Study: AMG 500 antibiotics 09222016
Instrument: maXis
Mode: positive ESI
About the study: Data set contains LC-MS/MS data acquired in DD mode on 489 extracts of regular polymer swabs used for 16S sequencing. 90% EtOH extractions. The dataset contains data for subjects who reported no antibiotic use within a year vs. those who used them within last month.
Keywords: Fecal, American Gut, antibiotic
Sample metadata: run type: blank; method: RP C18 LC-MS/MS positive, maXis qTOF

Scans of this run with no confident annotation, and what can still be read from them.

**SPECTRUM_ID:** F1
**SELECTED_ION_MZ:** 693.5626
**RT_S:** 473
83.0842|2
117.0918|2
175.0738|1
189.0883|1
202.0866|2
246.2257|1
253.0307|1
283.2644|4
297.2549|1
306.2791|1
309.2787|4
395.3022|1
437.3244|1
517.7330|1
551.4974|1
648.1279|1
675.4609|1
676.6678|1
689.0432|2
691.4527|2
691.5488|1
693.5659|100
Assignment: No formula scored well. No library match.

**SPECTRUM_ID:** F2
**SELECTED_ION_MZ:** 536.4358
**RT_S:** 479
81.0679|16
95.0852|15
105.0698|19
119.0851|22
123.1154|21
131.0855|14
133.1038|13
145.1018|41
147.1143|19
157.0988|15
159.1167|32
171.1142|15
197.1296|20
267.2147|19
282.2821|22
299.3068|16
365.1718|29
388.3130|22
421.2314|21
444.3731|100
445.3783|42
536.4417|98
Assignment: No formula scored well. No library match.

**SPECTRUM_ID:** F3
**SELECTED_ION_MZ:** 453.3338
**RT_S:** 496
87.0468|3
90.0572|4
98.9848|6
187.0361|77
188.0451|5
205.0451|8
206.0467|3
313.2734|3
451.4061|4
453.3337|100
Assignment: Best ion formula, uncertain: C30H45O3+. This scan alone may not settle the call.

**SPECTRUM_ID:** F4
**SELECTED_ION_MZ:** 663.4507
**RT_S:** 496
97.0986|7
147.1188|16
175.1474|7 <C13H19+>
233.0326|8
251.0477|21
278.2820|13
307.1176|12
327.0769|43 <C18H16O4P+>
328.0868|27
383.1419|49 <C22H24O4P+>
439.2040|87 <C26H32O4P+>
440.1996|23
457.2379|6
495.2663|100 <C30H40O4P+>
496.2711|26
497.2743|13
551.3329|19
552.3255|6
607.3860|82
608.3969|28 <C38H57O4P+•>
661.5467|10
663.4520|96 <precursor>
Assignment: [M+H]+ of C42H63O4P, probably Tris(2,4-di-tert-butylphenyl)phosphate, CC(C)(C)c1ccc(OP(=O)(Oc2ccc(C(C)(C)C)cc2C(C)(C)C)Oc2ccc(C(C)(C)C)cc2C(C)(C)C)c(C(C)(C)C)c1. Likely class: Organic phosphoric acids and derivatives.
Ranked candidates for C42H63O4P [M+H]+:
Tris(2,4-di-tert-butylphenyl)phosphate, CC(C)(C)c1ccc(OP(=O)(Oc2ccc(C(C)(C)C)cc2C(C)(C)C)Oc2ccc(C(C)(C)C)cc2C(C)(C)C)c(C(C)(C)C)c1 0.77
other 0.23

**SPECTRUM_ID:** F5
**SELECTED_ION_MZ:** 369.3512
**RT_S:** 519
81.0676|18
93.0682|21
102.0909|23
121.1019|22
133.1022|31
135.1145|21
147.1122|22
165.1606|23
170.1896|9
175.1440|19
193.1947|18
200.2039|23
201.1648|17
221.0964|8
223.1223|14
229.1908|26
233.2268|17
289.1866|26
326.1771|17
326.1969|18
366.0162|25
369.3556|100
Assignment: Best ion formula, uncertain: C27H45+.

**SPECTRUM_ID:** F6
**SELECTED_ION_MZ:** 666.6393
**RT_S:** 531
82.0627|4
252.2701|21 <C17H34N+>
264.2685|100 <C18H34N+>
265.2708|17
282.2795|25 <C18H36NO+>
283.2882|4
292.3058|8
299.2636|4
382.3540|5
384.3822|5 <C24H50NO2+>
618.6188|5 <C41H80NO2+ loss of CH4O2>
628.5950|5
630.6221|25 <C42H80NO2+ loss of 2 H2O>
631.6306|6
648.6272|38 <C42H82NO3+ loss of H2O>
649.6328|17
650.6367|7
666.6428|6 <precursor>
Assignment: Likely formula C42H83NO4 ([M+H]+, ion C42H84NO4+). Likely class: Organooxygen compounds.

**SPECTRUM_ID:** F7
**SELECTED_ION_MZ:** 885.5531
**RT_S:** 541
417.1727|11 <C27H21N4O+>
431.1820|12 <C34H23+>
445.2083|10 <C22H29N4O6+>
446.2091|15
447.2214|13 <C22H31N4O6+>
459.1816|9
460.1863|8 <C26H26N3O5+>
473.1925|20
474.2050|30
475.2112|14
519.2385|16 <C32H31N4O3+>
520.2414|8
545.2167|11 <C33H29N4O4+>
547.2353|100 <C33H31N4O4+>
548.2364|40
579.2611|25 <C34H35N4O5+>
606.2459|40 <C35H34N4O6+•>
607.2528|100 <C35H35N4O6+>
608.2578|19
609.2545|9
881.7135|10
885.5538|89 <precursor>
Assignment: Best ion formula, uncertain: C55H73N4O6+. This scan alone may not settle the call.
Ranked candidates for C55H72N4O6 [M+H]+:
Pheophytin-b, C=Cc1c(C)c2cc3nc(c4c5[nH]c(cc6nc(cc1[nH]2)C(C=O)=C6CC)c(C)c5C(=O)C4C(=O)OC)C(CCC(=O)OCC=C(C)CCCC(C)CCCC(C)CCCC(C)C)C3C 0.11
C=CC1=C(C)c2cc3[nH]c(c4c5nc(cc6[nH]c(cc1n2)c(C=O)c6CC)C(C)=C5C(=O)C4C(=O)OC)C(CCC(=O)OCC=C(C)CCCC(C)CCCC(C)CCCC(C)C)C3C 0.06
other 0.83

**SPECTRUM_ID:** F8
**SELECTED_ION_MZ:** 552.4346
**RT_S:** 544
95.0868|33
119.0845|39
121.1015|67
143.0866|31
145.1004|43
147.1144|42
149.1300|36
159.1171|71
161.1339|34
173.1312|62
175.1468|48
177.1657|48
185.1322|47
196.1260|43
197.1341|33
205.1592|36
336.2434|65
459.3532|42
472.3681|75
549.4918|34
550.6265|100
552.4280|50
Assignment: No formula scored well. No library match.

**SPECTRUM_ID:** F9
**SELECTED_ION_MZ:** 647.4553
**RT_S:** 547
98.9840|12
117.0668|2
131.0856|2 <C10H11+>
132.0927|3 <C10H12+•>
133.1007|2 <C10H13+>
147.1171|21 <C11H15+>
165.0926|3
189.1675|2
235.0509|16 <C12H12O3P+>
264.2694|3
283.2633|2
291.1137|18 <C16H20O3P+>
292.1172|4
311.0789|3
347.1771|13
348.1837|3 <C20H29O3P+•>
367.1469|3 <C22H24O3P+>
385.2286|2
441.2838|6
603.5304|4
644.4933|3
647.4586|100 <precursor>
Assignment: Tentatively Irgafos 168, CC(C)(C)c1ccc(OP(Oc2ccc(C(C)(C)C)cc2C(C)(C)C)Oc2ccc(C(C)(C)C)cc2C(C)(C)C)c(C(C)(C)C)c1 or a related isomer (C42H63O3P, [M+H]+). This scan alone may not settle the call.
Ranked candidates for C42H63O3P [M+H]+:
Irgafos 168, CC(C)(C)c1ccc(OP(Oc2ccc(C(C)(C)C)cc2C(C)(C)C)Oc2ccc(C(C)(C)C)cc2C(C)(C)C)c(C(C)(C)C)c1 0.31
tris(2,6-ditert-butylphenyl) phosphite, CC(C)(C)c1cccc(C(C)(C)C)c1OP(Oc1c(C(C)(C)C)cccc1C(C)(C)C)Oc1c(C(C)(C)C)cccc1C(C)(C)C 0.05
other 0.64

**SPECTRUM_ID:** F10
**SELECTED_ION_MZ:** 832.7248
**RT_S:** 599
311.2950|100 <C20H39O2+>
312.2972|20
832.7244|29 <precursor>
Assignment: Tentatively CCCCCCCCCCCCCCCCCC(=O)OCCOCCOCCOCCOCCOCCOC(=O)CCCCCCCCCCCCCCCCC or a related isomer (C48H94O9, [M+NH4]+).
Ranked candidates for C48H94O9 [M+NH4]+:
CCCCCCCCCCCCCCCCCC(=O)OCCOCCOCCOCCOCCOCCOC(=O)CCCCCCCCCCCCCCCCC 0.51
other 0.49
